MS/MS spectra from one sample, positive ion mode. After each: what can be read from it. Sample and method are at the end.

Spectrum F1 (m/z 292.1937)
77.0054 999 C2H5OS+
94.0319 870 C2H8NOS+
292.1931 175 precursor
86.0008 56
167.0885 52
116.1289 49
69.0700 46 C5H9+
67.0574 42
Result: Best ion formula, uncertain: C14H30NO3S+. Another ion of the same compound would help confirm this. Estimated probability 0.55. RT 5.3 min.

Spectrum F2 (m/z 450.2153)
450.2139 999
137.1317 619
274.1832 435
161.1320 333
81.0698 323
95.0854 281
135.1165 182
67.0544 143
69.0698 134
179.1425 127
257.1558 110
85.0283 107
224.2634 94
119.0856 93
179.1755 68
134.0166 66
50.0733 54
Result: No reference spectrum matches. Candidate ion formulas, none certain: C20H36NO8S+ (score 0.44, explains 84%). Mass differences fit C6H8O6 to 274.1832. By mass alone: 161.1320 C12H17+, 137.1317 C10H17+, 135.1165 C10H15+, 119.0856 C9H11+, 95.0854 C7H11+, 85.0283 C4H5O2+, 81.0698 C6H9+, 69.0698 C5H9+, 67.0544 C5H7+. RT 5.4 min.

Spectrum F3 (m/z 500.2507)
151.0750 999 C9H11O2+
464.2754 598
307.1895 440 C18H27O4+
482.2805 341
126.0216 251
191.1058 227 C12H15O2+
289.1806 142
128.0174 134
175.0750 114 C11H11O2+
95.0853 102 C7H11+
141.0181 92 C6H5O4+
81.0697 89 C6H9+
121.1010 75 C9H13+
119.0850 71 C9H11+
105.0699 65 C8H9+
145.1007 62 C11H13+
199.1482 62 C15H19+
107.0852 61 C8H11+
133.1013 59 C10H13+
159.1163 59 C12H15+
85.0282 54 C4H5O2+
161.1328 53 C12H17+
147.1164 52 C11H15+
93.0696 51 C7H9+
201.1634 47 C15H21+
79.0542 47 C6H7+
339.2621 46
109.1010 45 C8H13+
Result: Likely formula C24H34O10 ([M+NH4]+, ion C24H38NO10+). A better scan would help confirm this. Estimated probability 0.78. RT 5.4 min.

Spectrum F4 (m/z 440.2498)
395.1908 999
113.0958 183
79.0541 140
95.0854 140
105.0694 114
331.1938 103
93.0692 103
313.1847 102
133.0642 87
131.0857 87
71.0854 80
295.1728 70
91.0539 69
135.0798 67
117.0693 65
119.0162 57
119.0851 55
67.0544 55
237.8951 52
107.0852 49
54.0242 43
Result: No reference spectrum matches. Candidate ion formulas, none certain: C19H38NO10+ (score 0.12, explains 84%); C20H42NO5S2+ (score 0.09, explains 92%). Mass differences fit C2H7N to 395.1908. By mass alone: 135.0798 C9H11O+, 133.0642 C9H9O+, 131.0857 C10H11+, 119.0851 C9H11+, 117.0693 C9H9+, 113.0958 C7H13O+, 105.0694 C8H9+, 95.0854 C7H11+, 93.0692 C7H9+, 91.0539 C7H7+, 79.0541 C6H7+, 71.0854 C5H11+, 67.0544 C5H7+. RT 5.4 min.

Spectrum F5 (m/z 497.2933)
417.3354 999 C27H45O3+ (loss of SO3)
497.2940 527 precursor
381.3132 435
399.3257 430 C27H43O2+ (loss of H2O4S)
109.1011 339 C8H13+
159.1163 318 C12H15+
95.0855 293 C7H11+
81.0697 263 C6H9+
105.0696 225 C8H9+
93.0696 209 C7H9+
126.0218 205
121.1008 200 C9H13+
127.1115 197 C8H15O+
147.1163 194 C11H15+
107.0853 193 C8H11+
145.1008 186 C11H13+
133.1009 176 C10H13+
213.1632 176 C16H21+
462.2667 167
131.0852 164 C10H11+
161.1322 150 C12H17+
119.0853 148 C9H11+
173.1317 148 C13H17+
135.1168 139 C10H15+
363.3050 128
185.1317 119 C14H17+
197.1327 114 C15H17+
67.0543 104 C5H7+
Result: Best ion formula, uncertain: C27H45O6S+. Class: Steroids and steroid derivatives. Estimated probability 0.86. RT 5.5 min.

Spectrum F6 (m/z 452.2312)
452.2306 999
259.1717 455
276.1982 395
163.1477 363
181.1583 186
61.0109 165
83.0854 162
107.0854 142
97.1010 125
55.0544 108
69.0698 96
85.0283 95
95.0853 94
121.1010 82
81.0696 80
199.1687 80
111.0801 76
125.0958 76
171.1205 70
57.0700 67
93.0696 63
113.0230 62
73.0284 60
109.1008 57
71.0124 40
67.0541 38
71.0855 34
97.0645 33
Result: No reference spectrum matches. Candidate ion formulas, none certain: C20H38NO8S+ (score 0.28, explains 96%). Mass differences fit C6H8O6 to 276.1982. By mass alone: 163.1477 C12H19+, 125.0958 C8H13O+, 121.1010 C9H13+, 113.0230 C5H5O3+, 111.0801 C7H11O+, 109.1008 C8H13+, 107.0854 C8H11+, 97.1010 C7H13+, 97.0645 C6H9O+, 95.0853 C7H11+, 93.0696 C7H9+, 85.0283 C4H5O2+, 83.0854 C6H11+, 81.0696 C6H9+, 73.0284 C3H5O2+, 71.0855 C5H11+, 71.0124 C3H3O2+, 69.0698 C5H9+, 67.0541 C5H7+, 57.0700 C4H9+, 55.0544 C4H7+. RT 5.6 min.

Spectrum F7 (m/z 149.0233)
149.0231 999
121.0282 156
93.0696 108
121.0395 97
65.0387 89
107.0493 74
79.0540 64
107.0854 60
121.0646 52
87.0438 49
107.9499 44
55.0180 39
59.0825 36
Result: Composition C8H5O3+; not identified further. RT 5.6 min.

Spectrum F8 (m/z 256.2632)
256.2627 999 precursor
57.0701 122 C4H9+
88.0754 119 C4H10NO+
102.0912 55 C5H12NO+
71.0854 44 C5H11+
69.0698 37 C5H9+
207.9761 29
74.0600 25 C3H8NO+
165.0746 24
89.0594 23
78.9528 23
81.0698 23 C6H9+
172.1522 22
135.1526 22
Result: [M+H]+ of C16H33NO; probably Palmitamide, CCCCCCCCCCCCCCCC(N)=O or a near isomer. Class: Fatty Acyls. Estimated probability 0.82. RT 5.6 min.
Structure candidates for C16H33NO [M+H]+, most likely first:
  Palmitamide, CCCCCCCCCCCCCCCC(N)=O 82%
  other 18%

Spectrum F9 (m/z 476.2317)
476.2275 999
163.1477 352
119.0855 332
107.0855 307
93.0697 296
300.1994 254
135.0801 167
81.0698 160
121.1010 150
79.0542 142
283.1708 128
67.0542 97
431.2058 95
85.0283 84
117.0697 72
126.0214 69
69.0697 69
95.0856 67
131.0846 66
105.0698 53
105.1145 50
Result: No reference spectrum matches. No formula scored well. Mass differences fit C6H8O6 to 300.1994. By mass alone: 163.1477 C12H19+, 135.0801 C9H11O+, 121.1010 C9H13+, 119.0855 C9H11+, 117.0697 C9H9+, 107.0855 C8H11+, 105.0698 C8H9+, 95.0856 C7H11+, 93.0697 C7H9+, 85.0283 C4H5O2+, 81.0698 C6H9+, 79.0542 C6H7+, 69.0697 C5H9+, 67.0542 C5H7+. RT 5.7 min.

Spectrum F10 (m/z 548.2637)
548.2623 999 precursor
76.0214 477 C2H6NS+
213.1303 328 C12H21OS+
419.2202 201 C19H35N2O6S+
162.0214 198 C5H8NO3S+
116.0162 140 C4H6NOS+
179.0482 121
144.0112 65 C5H6NO2S+
69.0698 63 C5H9+
58.9952 57 C2H3S+
241.1807 51
128.0164 49 C5H6NOS+
473.2216 45
233.0584 43
273.1504 43
95.0852 42 C7H11+
130.0496 41 C5H8NO3+
57.0701 39 C4H9+
434.8863 37
440.2360 35
126.9745 35
397.3082 34
121.1002 33 C9H13+
115.8531 32
81.0695 30 C6H9+
Result: Likely formula C24H41N3O9S ([M+H]+, ion C24H42N3O9S+). Estimated probability 0.84. RT 5.7 min.
Structure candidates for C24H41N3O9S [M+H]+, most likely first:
  CCCCCCCCCC(=O)CC(CC(=O)O)SCC(NC(=O)CCC(N)C(=O)O)C(=O)NCC(=O)O (in silico) 18%
  other 82%

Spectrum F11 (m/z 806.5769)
341.2466 999 C23H33O2+
789.5479 434 C46H77O10+ (loss of NH3)
359.2562 235 C23H35O3+
806.5770 198 precursor
412.3036 186 C23H42NO5+
323.2368 103 C23H31O+
281.2264 92 C21H29+
213.1628 72 C16H21+
159.1166 72 C12H15+
171.1162 61 C13H15+
213.1264 47 C15H17O+
107.0851 44 C8H11+
105.0697 44 C8H9+
95.0854 41 C7H11+
173.1322 38
233.1538 36
119.0850 35
231.1373 34
145.1007 31
185.1322 31
199.1481 31
279.2105 30
93.0699 30
133.1005 29
227.1798 29
184.0723 28
147.1165 28
161.1323 26
Result: [2M+NH4]+ of C23H38O5; probably Norcholic acid, CC(CC(=O)O)C1CCC2C3C(O)CC4CC(O)CCC4(C)C3CC(O)C12C or a near isomer. Class: Steroids and steroid derivatives. Another ion of the same compound would help confirm this. Estimated probability 0.84. RT 5.8 min.

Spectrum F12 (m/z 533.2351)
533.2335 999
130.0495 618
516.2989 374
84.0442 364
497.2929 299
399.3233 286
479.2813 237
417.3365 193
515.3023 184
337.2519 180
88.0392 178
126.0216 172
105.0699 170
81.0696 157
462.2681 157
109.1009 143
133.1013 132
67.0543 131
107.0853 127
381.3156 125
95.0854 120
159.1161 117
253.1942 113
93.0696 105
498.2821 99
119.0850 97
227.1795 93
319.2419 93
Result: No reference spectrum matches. No formula scored well. By mass alone: 159.1161 C12H15+, 133.1013 C10H13+, 130.0495 C5H8NO3+, 119.0850 C9H11+, 109.1009 C8H13+, 107.0853 C8H11+, 105.0699 C8H9+, 95.0854 C7H11+, 93.0696 C7H9+, 88.0392 C3H6NO2+, 84.0442 C4H6NO+, 81.0696 C6H9+, 67.0543 C5H7+. Often a marker: 84.0442 (glutamate or glutamine fragment); isomers are possible. RT 5.8 min.

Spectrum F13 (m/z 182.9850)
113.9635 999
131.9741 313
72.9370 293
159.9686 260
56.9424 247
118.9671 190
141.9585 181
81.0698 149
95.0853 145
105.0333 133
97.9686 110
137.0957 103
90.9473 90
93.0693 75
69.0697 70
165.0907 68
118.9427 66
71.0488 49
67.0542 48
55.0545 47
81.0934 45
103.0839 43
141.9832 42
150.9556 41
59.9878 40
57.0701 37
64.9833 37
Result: Reads as inorganic or metal-containing ion. A better scan would help confirm this. Estimated probability 0.78. RT 5.9 min.

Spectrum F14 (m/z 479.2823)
399.3250 999 C27H43O2+ (loss of SO3)
479.2811 618 precursor
381.3156 282 C27H41O+ (loss of H2O4S)
109.1010 183 C8H13+
81.0697 167 C6H9+
145.1012 164 C11H13+
107.0853 138 C8H11+
67.0542 133 C5H7+
159.1164 133 C12H15+
173.1319 131 C13H17+
95.0853 130 C7H11+
93.0696 97 C7H9+
157.1012 94 C12H13+
227.1792 90 C17H23+
363.3047 80
171.1175 70
133.1006 68 C10H13+
119.0852 68 C9H11+
135.1169 66 C10H15+
213.1635 64 C16H21+
131.0848 63 C10H11+
147.1162 59 C11H15+
249.8936 58
215.1778 58
213.9587 57
70.9851 53
79.0539 52 C6H7+
87.9584 48
Result: Likely formula C27H46O7S ([M+H-2H2O]+, ion C27H43O5S+). Class: Steroids and steroid derivatives. Estimated probability 0.78. RT 5.9 min.

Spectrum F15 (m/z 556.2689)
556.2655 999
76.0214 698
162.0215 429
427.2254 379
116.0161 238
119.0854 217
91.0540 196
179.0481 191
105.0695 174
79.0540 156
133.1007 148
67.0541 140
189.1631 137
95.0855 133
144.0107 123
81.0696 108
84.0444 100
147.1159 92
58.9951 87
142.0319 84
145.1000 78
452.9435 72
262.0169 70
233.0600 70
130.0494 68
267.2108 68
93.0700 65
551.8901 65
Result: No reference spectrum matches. Candidate ion formulas, none certain: C26H42N3O8S+ (score 0.20, explains 93%). Mass differences fit C5H7NO3 to 427.2254. By mass alone: 133.1007 C10H13+, 130.0494 C5H8NO3+, 119.0854 C9H11+, 105.0695 C8H9+, 95.0855 C7H11+, 93.0700 C7H9+, 91.0540 C7H7+, 84.0444 C4H6NO+, 81.0696 C6H9+, 79.0540 C6H7+, 67.0541 C5H7+. Often a marker: 91.0540 (benzyl or tropylium); isomers are possible. RT 5.9 min.

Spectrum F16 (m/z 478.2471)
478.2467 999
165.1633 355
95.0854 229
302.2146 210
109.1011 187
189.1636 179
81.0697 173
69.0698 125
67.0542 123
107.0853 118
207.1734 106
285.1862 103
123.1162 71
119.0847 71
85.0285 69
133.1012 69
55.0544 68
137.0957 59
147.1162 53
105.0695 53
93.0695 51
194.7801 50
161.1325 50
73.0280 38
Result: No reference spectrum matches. No formula scored well. Mass differences fit C6H8O6 to 302.2146. By mass alone: 165.1633 C12H21+, 161.1325 C12H17+, 147.1162 C11H15+, 137.0957 C9H13O+, 133.1012 C10H13+, 123.1162 C9H15+, 109.1011 C8H13+, 107.0853 C8H11+, 105.0695 C8H9+, 95.0854 C7H11+, 93.0695 C7H9+, 85.0285 C4H5O2+, 81.0697 C6H9+, 73.0280 C3H5O2+, 69.0698 C5H9+, 67.0542 C5H7+, 55.0544 C4H7+. RT 5.9 min.

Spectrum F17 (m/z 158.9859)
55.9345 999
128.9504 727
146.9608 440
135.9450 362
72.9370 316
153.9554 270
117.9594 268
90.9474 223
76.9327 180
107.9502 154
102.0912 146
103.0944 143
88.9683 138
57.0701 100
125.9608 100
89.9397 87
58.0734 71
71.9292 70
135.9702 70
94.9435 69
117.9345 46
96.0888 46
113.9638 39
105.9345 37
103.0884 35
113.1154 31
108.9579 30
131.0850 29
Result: Reads as inorganic or metal-containing ion. Estimated probability 0.80. RT 6.0 min.

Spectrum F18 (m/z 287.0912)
287.0906 999 precursor
167.0334 799 C8H7O4+
147.0437 478 C9H7O2+
119.0485 106 C8H7O+
263.8890 53
193.1624 47
127.9045 43
108.8863 43
123.0442 37 C7H7O2+
65.9610 35
Result: Tentatively Sakuranetin, COc1cc(O)c2c(c1)OC(c1ccc(O)cc1)CC2=O (C16H14O5, [M+H]+). Class: Flavonoids. Estimated probability 0.50. RT 6.0 min.
Structure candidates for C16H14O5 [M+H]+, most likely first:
  Sakuranetin, COc1cc(O)c2c(c1)OC(c1ccc(O)cc1)CC2=O 50%
  other 50%

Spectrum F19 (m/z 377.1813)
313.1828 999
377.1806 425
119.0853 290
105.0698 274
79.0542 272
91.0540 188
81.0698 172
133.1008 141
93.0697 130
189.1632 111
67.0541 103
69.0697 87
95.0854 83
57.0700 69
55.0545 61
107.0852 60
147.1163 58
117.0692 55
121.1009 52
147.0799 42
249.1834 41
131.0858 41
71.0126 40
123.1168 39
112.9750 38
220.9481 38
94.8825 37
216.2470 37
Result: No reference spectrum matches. Candidate ion formulas, none certain: C18H33O4S2+ (score 0.11, explains 97%). By mass alone: 147.1163 C11H15+, 133.1008 C10H13+, 121.1009 C9H13+, 119.0853 C9H11+, 117.0692 C9H9+, 107.0852 C8H11+, 105.0698 C8H9+, 95.0854 C7H11+, 93.0697 C7H9+, 91.0540 C7H7+, 81.0698 C6H9+, 79.0542 C6H7+, 69.0697 C5H9+, 67.0541 C5H7+, 57.0700 C4H9+, 55.0545 C4H7+. Often a marker: 91.0540 (benzyl or tropylium); isomers are possible. RT 6.0 min.

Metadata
Sample origin: Mus musculus
Acquired on: Q Exactive
Dataset: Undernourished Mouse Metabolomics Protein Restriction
